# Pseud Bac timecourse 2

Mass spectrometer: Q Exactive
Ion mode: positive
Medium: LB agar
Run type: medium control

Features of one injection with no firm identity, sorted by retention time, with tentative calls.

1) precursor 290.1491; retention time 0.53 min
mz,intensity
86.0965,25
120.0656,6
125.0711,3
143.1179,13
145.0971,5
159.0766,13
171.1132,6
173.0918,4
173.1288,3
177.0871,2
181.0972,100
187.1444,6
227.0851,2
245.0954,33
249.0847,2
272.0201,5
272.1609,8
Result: By mass alone: 171.1132 C8H15N2O2+, 159.0766 C6H11N2O3+, 145.0971 C6H13N2O2+, 143.1179 C7H15N2O+, 120.0656 C4H10NO3+, 86.0965 C5H12N+.

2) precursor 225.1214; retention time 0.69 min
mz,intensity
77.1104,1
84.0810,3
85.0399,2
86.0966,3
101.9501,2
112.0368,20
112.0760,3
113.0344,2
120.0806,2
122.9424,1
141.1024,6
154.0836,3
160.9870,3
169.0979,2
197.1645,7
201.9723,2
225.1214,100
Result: Best ion formula, uncertain: C9H18N2NaO3+. Confidence 0.51.
Assigned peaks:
- 225.1214 C9H18N2NaO3+ precursor
- 169.0979 C8H13N2O2+ loss of CH5NaO
- 154.0836 C6H13NNaO2+ loss of C3H5NO
- 141.1024 C7H13N2O+ loss of C2H5NaO2
- 120.0806 C8H10N+ loss of CH8NNaO3
- 113.0344 C4H5N2O2+ loss of C5H13NaO
- 112.0760 C6H10NO+ loss of C3H8NNaO2
- 112.0368 C3H7NNaO2+ loss of C6H11NO
- 86.0966 C5H12N+ loss of C4H6NNaO3
- 85.0399 C3H5N2O+ loss of C6H13NaO2
- 84.0810 C5H10N+ loss of C4H8NNaO3

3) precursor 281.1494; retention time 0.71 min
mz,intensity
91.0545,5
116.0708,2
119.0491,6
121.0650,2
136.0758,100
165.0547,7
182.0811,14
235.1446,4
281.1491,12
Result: Likely formula C14H20N2O4 ([M+H]+, ion C14H21N2O4+). Likely class: Carboxylic acids and derivatives. Confidence 0.98.
Possible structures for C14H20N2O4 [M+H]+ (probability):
- Val-Tyr, CC(C)C(N)C(=O)NC(Cc1ccc(O)cc1)C(=O)O 0.13
- 2-(5-aminopentanoylamino)-3-(4-hydroxyphenyl)propanoic acid, NCCCCC(=O)NC(Cc1ccc(O)cc1)C(=O)O 0.09
- Tyrosyl-Valine, CC(C)C(NC(=O)C(N)Cc1ccc(O)cc1)C(=O)O 0.06
- not listed 0.72
Assigned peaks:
- 281.1491 C14H21N2O4+ precursor
- 182.0811 C9H12NO3+ loss of C5H9NO
- 165.0547 C9H9O3+ loss of C5H12N2O
- 136.0758 C8H10NO+ loss of C6H11NO3
- 119.0491 C8H7O+ loss of C6H14N2O3
- 91.0545 C7H7+ loss of C7H14N2O4

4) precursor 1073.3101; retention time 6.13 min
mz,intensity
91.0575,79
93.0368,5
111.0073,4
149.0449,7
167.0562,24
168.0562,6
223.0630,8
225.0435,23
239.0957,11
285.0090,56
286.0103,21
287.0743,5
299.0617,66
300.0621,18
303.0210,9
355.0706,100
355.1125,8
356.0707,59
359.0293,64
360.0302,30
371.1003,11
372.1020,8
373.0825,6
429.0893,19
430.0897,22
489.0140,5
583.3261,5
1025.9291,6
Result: Reads as siloxane background ion. Confidence 0.95.

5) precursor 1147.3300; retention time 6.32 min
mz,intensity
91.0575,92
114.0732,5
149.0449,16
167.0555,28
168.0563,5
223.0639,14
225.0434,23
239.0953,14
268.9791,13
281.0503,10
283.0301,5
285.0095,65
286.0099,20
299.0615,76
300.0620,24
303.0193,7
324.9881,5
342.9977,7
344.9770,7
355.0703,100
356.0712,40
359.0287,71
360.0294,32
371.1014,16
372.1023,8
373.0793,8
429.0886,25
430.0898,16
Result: Reads as siloxane background ion. Confidence 0.95.
